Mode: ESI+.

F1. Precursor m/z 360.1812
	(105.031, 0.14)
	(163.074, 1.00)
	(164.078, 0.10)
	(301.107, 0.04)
[M+NH4]+ of C20H22O5; best candidate, uncertain: Di(propylene glycol) dibenzoate, CC(COCC(C)OC(=O)c1ccccc1)OC(=O)c1ccccc1. Class: Benzene and substituted derivatives. RT 274 s.
Ranked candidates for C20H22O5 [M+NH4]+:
63% Di(propylene glycol) dibenzoate, CC(COCC(C)OC(=O)c1ccccc1)OC(=O)c1ccccc1
14% 2-(2-benzoyloxypropoxy)propyl benzoate, CC(COC(=O)c1ccccc1)OCC(C)OC(=O)c1ccccc1
6% 2-(1-benzoyloxypropan-2-yloxy)propyl benzoate, CC(COC(=O)c1ccccc1)OC(C)COC(=O)c1ccccc1
4% 3-(3-benzoyloxypropoxy)propyl benzoate, O=C(OCCCOCCCOC(=O)c1ccccc1)c1ccccc1
13% something else

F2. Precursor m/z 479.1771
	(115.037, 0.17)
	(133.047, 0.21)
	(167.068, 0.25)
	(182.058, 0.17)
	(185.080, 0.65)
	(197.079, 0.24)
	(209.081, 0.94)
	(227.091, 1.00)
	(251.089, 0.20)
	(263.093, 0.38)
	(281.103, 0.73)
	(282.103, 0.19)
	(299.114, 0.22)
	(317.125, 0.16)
Fragments: 281.103 C14H17O6+, 263.093 C14H15O5+, 227.091 C11H15O5+, 209.081 C11H13O4+, 185.080 C9H13O4+, 167.068 C9H11O3+. Likely Kelampayoside A, COc1cc(OC2OC(COC3OCC(O)(CO)C3O)C(O)C(O)C2O)cc(OC)c1OC or a close isomer (C20H30O13, [M+H]+). Class: Organooxygen compounds. RT 136 s.
Ranked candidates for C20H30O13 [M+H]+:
24% Kelampayoside A, COc1cc(OC2OC(COC3OCC(O)(CO)C3O)C(O)C(O)C2O)cc(OC)c1OC
3% COc1cc(OC2OC(COC3OCC(O)C(O)C3O)C(O)C(O)C2O)cc(OC)c1OC
73% something else

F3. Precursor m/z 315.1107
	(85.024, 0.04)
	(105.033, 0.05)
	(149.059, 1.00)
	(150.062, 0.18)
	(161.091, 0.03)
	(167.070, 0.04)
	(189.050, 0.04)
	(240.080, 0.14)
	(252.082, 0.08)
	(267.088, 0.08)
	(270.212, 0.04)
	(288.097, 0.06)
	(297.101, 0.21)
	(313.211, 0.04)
Tentative formulas, best first: C12H19N4O4S+ (82% of fragment height). Losses from the precursor: H2O to 297.101. RT 162 s.

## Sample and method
Organism: Homo sapiens
Instrument: maXis
Material: feces
Clinical group: healthy
Project: DrugMetabolism
Repository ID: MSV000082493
